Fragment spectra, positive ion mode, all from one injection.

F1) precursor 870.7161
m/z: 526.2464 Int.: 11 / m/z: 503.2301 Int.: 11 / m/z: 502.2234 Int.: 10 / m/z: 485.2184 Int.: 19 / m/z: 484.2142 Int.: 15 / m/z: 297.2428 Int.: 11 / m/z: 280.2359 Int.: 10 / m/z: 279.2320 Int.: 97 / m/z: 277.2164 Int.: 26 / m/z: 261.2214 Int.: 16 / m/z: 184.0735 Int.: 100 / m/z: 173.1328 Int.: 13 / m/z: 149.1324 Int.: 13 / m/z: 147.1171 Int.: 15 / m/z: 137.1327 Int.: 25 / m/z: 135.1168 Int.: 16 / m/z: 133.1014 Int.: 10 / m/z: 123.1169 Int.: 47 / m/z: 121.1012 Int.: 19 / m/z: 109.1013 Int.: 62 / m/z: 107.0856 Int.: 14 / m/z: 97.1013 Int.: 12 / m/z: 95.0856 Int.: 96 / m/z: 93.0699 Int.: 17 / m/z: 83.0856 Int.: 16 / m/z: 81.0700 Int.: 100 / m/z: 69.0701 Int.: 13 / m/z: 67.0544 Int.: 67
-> Fragments with one fitting formula: 173.1328 C13H17+, 149.1324 C11H17+, 147.1171 C11H15+, 137.1327 C10H17+, 135.1168 C10H15+, 133.1014 C10H13+, 123.1169 C9H15+, 121.1012 C9H13+, 109.1013 C8H13+, 107.0856 C8H11+, 97.1013 C7H13+, 95.0856 C7H11+, 93.0699 C7H9+, 83.0856 C6H11+, 81.0700 C6H9+, 69.0701 C5H9+, 67.0544 C5H7+. No confident formula. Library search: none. Retention 12.0 min.

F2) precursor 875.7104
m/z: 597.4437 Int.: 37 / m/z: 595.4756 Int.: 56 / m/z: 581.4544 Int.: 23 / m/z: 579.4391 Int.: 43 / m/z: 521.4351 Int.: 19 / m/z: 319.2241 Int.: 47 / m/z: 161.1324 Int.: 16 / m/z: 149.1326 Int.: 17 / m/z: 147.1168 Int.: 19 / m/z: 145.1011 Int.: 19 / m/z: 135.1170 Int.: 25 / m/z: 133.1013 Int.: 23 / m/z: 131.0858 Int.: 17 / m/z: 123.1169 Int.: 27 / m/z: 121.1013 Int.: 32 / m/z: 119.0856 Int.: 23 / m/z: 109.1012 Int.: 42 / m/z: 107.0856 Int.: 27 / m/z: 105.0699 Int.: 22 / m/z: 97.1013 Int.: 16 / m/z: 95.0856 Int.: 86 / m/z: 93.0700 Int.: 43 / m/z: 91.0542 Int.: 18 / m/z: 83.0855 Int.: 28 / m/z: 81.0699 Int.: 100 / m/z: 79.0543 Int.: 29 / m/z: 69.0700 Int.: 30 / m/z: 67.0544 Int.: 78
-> Fragments with one fitting formula: 161.1324 C12H17+, 149.1326 C11H17+, 147.1168 C11H15+, 145.1011 C11H13+, 135.1170 C10H15+, 133.1013 C10H13+, 131.0858 C10H11+, 123.1169 C9H15+, 121.1013 C9H13+, 119.0856 C9H11+, 109.1012 C8H13+, 107.0856 C8H11+, 105.0699 C8H9+, 97.1013 C7H13+, 95.0856 C7H11+, 93.0700 C7H9+, 91.0542 C7H7+, 83.0855 C6H11+, 81.0699 C6H9+, 79.0543 C6H7+, 69.0700 C5H9+, 67.0544 C5H7+. No confident formula. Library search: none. Retention 12.0 min.

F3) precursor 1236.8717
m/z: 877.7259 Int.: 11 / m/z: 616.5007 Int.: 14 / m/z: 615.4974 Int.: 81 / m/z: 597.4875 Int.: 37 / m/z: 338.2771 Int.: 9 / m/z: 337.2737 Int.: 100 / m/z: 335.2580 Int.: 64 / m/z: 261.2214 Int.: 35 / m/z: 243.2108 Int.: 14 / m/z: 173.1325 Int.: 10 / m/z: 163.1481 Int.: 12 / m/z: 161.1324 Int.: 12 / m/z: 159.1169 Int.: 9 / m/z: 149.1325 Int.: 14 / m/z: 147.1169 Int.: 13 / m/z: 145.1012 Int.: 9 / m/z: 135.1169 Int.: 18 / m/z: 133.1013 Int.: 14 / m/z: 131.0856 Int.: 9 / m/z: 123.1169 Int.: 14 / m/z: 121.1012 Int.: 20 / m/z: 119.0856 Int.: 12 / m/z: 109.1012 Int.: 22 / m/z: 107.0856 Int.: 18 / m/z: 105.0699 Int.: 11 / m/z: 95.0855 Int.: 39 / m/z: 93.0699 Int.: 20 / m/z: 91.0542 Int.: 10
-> Fragments with one fitting formula: 173.1325 C13H17+, 163.1481 C12H19+, 161.1324 C12H17+, 159.1169 C12H15+, 149.1325 C11H17+, 147.1169 C11H15+, 145.1012 C11H13+, 135.1169 C10H15+, 133.1013 C10H13+, 131.0856 C10H11+, 123.1169 C9H15+, 121.1012 C9H13+, 119.0856 C9H11+, 109.1012 C8H13+, 107.0856 C8H11+, 105.0699 C8H9+, 95.0855 C7H11+, 93.0699 C7H9+, 91.0542 C7H7+. No confident formula. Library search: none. Retention 12.0 min.

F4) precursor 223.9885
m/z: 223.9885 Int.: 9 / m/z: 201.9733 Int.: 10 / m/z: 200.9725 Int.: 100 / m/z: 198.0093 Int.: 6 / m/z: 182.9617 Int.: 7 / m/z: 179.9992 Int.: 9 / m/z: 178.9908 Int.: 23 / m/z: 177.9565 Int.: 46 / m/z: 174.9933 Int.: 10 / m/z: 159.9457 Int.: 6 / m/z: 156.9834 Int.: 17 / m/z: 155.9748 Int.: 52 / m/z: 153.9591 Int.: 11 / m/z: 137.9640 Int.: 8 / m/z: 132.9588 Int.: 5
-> Reads as inorganic or metal-containing ion. Retention 12.1 min.

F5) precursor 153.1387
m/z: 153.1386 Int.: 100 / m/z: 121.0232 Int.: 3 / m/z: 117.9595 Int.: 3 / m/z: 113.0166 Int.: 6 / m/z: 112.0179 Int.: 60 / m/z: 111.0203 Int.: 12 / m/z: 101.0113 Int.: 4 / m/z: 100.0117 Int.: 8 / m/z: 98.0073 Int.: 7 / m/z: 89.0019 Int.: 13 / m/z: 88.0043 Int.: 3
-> The ion is C9H17N2+. This ion alone may not settle the call. Retention 12.1 min.

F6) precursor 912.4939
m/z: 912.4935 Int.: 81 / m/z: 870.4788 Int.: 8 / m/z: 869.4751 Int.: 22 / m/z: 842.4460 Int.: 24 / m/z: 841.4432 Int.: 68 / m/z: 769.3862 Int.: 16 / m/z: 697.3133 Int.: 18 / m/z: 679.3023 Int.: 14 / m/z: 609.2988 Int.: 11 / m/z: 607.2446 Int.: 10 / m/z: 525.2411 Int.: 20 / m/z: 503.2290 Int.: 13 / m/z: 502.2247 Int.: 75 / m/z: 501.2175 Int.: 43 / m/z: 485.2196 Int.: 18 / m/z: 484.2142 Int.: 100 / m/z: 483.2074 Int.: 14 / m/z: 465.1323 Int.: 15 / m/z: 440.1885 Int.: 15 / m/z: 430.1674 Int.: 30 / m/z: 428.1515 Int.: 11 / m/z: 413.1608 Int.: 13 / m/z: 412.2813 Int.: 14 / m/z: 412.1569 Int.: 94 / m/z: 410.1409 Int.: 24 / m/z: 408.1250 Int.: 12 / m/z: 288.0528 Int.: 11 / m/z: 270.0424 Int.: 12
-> No confident formula. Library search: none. Retention 12.1 min.

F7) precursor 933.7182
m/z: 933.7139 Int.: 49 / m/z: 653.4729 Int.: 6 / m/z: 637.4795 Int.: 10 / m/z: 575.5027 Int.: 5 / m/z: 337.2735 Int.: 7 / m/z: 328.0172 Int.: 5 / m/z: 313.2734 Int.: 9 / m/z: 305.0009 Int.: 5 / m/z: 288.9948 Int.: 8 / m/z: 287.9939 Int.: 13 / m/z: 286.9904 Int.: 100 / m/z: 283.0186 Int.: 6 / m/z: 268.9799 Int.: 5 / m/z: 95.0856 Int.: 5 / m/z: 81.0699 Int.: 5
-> Ion formula probably C57H98NaO8+. This scan alone may not settle the call. Much of the strong signal is not assigned to this ion. Retention 12.1 min.

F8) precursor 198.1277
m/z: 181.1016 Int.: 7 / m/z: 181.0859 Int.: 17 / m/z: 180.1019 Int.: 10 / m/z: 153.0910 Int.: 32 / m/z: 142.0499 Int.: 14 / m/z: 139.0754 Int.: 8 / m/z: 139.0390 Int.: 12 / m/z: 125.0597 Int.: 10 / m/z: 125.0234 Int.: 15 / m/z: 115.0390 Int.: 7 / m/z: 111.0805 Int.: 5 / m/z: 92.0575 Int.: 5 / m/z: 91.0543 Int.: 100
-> The ion is C14H16N+. Retention 12.1 min.

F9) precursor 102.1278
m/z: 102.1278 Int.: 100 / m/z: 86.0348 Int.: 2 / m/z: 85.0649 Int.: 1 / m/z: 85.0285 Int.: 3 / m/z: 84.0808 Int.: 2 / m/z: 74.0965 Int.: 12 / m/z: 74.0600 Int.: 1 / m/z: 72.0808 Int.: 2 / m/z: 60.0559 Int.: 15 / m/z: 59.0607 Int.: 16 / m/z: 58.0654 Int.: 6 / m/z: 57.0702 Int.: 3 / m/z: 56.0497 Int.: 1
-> The ion is C6H16N+. Retention 12.1 min.

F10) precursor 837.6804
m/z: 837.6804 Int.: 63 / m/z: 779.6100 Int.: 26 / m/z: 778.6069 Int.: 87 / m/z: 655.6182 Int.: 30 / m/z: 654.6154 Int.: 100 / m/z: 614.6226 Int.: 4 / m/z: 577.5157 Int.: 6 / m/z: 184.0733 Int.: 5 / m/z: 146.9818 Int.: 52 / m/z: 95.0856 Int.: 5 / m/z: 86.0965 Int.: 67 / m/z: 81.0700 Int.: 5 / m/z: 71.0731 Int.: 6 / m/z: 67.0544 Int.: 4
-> Neutral losses: C3H9N to 778.6069. Fragments with one fitting formula: 95.0856 C7H11+, 86.0965 C5H12N+. No confident formula. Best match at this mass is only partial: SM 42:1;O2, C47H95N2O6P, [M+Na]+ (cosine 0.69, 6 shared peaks). Retention 12.1 min.

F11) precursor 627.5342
m/z: 627.5343 Int.: 77 (C41H71O4+ (precursor)) / m/z: 342.3087 Int.: 14 / m/z: 341.3049 Int.: 100 (C21H41O3+) / m/z: 203.1795 Int.: 17 (C15H23+) / m/z: 133.1012 Int.: 19 (C10H13+) / m/z: 131.0856 Int.: 11 (C10H11+) / m/z: 123.1169 Int.: 12 (C9H15+) / m/z: 121.1012 Int.: 9 (C9H13+) / m/z: 119.0856 Int.: 31 (C9H11+) / m/z: 117.0699 Int.: 10 (C9H9+) / m/z: 111.1168 Int.: 9 (C8H15+) / m/z: 109.1012 Int.: 24 (C8H13+) / m/z: 107.0856 Int.: 12 (C8H11+) / m/z: 105.0700 Int.: 26 (C8H9+) / m/z: 97.1013 Int.: 19 (C7H13+) / m/z: 97.0650 Int.: 6 (C6H9O+) / m/z: 95.0856 Int.: 53 (C7H11+) / m/z: 93.0700 Int.: 22 (C7H9+) / m/z: 91.0543 Int.: 38 (C7H7+) / m/z: 85.1012 Int.: 33 (C6H13+) / m/z: 83.0856 Int.: 21 (C6H11+) / m/z: 81.0700 Int.: 43 (C6H9+) / m/z: 79.0543 Int.: 17 (C6H7+) / m/z: 71.0856 Int.: 43 (C5H11+) / m/z: 69.0700 Int.: 18 (C5H9+) / m/z: 67.0544 Int.: 34 (C5H7+) / m/z: 57.0702 Int.: 51 (C4H9+) / m/z: 55.0546 Int.: 11 (C4H7+)
-> Ion formula probably C41H71O4+. Retention 12.1 min.

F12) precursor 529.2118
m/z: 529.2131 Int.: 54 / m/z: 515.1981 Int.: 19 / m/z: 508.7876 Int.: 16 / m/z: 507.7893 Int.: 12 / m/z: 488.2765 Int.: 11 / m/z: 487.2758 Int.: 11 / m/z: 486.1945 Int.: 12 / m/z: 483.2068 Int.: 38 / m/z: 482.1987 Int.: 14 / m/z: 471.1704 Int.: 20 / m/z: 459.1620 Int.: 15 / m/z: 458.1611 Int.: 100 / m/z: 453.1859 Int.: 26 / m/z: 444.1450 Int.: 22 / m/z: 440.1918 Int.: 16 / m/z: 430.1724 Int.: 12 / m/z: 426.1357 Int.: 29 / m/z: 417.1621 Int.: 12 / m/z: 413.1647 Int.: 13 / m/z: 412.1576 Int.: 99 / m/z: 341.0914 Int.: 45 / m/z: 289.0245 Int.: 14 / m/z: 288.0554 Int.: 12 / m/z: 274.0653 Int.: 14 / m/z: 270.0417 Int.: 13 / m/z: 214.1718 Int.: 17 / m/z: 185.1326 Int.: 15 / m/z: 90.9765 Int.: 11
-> Neutral losses: CH2O2 to 483.2068. Candidate ion formulas, none certain: C26H33N4O6S+, score 0.09. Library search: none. Retention 12.1 min.

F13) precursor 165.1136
m/z: 165.1138 Int.: 57 (C8H13N4+ (precursor)) / m/z: 156.9907 Int.: 11 / m/z: 149.0914 Int.: 5 / m/z: 148.0870 Int.: 100 (C8H10N3+ (NH3 lost)) / m/z: 142.9670 Int.: 34 / m/z: 133.9748 Int.: 9 / m/z: 124.0870 Int.: 28 (C6H10N3+ (C2H3N lost)) / m/z: 123.0440 Int.: 4 / m/z: 122.0965 Int.: 9 / m/z: 119.0856 Int.: 7 / m/z: 116.9720 Int.: 5 / m/z: 115.9641 Int.: 19 / m/z: 107.0604 Int.: 62 (C6H7N2+ (C2H6N2 lost)) / m/z: 105.0700 Int.: 22
-> Ion C8H13N4+, likely [M+H]+ of C8H12N4; structure open. Retention 12.1 min.
Candidates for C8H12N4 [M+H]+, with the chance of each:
- 5-ethanimidoyl-2,6-dimethylpyrimidin-4-amine, CC(=N)c1c(C)nc(C)nc1N, p=13%
- not listed, p=87%

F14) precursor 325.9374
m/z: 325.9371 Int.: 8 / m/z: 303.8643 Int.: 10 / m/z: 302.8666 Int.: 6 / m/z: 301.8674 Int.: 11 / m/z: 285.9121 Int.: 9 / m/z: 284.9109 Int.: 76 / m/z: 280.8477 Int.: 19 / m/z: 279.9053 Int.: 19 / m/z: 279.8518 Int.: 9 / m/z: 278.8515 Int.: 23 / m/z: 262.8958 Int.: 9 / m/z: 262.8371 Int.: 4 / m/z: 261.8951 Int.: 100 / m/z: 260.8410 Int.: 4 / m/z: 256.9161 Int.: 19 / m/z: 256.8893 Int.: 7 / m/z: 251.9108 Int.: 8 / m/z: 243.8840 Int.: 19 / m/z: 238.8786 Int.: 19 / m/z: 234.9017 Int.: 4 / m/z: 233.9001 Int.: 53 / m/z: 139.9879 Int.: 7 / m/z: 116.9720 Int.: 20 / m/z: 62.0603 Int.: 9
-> Reads as inorganic or metal-containing ion. Retention 12.1 min.

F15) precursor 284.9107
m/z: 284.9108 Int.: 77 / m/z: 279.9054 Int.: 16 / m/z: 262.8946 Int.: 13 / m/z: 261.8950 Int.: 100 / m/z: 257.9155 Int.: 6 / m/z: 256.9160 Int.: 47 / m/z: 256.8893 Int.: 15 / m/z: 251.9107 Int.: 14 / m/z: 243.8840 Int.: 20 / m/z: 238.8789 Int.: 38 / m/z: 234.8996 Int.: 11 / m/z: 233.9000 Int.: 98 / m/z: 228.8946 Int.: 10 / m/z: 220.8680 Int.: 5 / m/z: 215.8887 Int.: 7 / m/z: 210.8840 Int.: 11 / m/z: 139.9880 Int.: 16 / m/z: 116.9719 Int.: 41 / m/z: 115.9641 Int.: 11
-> Reads as inorganic or metal-containing ion. Retention 12.1 min.

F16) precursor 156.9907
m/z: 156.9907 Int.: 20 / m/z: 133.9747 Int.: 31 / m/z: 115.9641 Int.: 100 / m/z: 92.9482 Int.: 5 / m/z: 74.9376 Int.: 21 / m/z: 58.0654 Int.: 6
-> Reads as inorganic or metal-containing ion. Retention 12.1 min.

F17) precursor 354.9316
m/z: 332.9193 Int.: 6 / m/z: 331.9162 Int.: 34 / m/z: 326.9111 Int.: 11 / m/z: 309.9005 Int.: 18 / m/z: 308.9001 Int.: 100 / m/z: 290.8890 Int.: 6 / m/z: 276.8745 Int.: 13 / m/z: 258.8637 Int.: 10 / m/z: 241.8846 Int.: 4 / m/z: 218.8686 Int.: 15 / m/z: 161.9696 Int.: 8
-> Reads as inorganic or metal-containing ion. Retention 12.1 min.

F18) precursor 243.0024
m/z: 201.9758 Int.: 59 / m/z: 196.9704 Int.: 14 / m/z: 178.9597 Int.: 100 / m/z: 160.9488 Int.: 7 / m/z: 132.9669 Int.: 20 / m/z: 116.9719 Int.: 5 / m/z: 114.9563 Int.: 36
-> Reads as inorganic or metal-containing ion. Retention 12.1 min.

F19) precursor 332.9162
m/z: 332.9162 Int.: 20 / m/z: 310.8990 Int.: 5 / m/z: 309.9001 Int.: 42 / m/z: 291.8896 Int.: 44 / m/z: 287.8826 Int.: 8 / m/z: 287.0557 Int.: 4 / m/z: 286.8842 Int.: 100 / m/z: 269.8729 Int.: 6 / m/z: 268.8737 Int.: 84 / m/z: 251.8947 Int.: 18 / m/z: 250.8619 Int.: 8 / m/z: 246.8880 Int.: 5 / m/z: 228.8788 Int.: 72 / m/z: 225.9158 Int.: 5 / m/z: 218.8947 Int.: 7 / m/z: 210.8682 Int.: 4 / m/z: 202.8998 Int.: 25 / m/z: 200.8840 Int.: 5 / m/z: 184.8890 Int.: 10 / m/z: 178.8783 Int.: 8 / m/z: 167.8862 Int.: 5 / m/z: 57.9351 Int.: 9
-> Reads as inorganic or metal-containing ion. Retention 12.1 min.

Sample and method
MS platform: Q Exactive
Preparation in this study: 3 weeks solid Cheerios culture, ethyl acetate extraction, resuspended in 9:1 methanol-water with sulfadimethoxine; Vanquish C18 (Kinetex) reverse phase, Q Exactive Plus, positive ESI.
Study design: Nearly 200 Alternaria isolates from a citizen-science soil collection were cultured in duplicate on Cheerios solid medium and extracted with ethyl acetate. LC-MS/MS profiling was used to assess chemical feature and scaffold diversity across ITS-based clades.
Run type: pooled QC
Method: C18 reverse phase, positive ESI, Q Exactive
Study: Chemical and Genetic Fungal Diversity
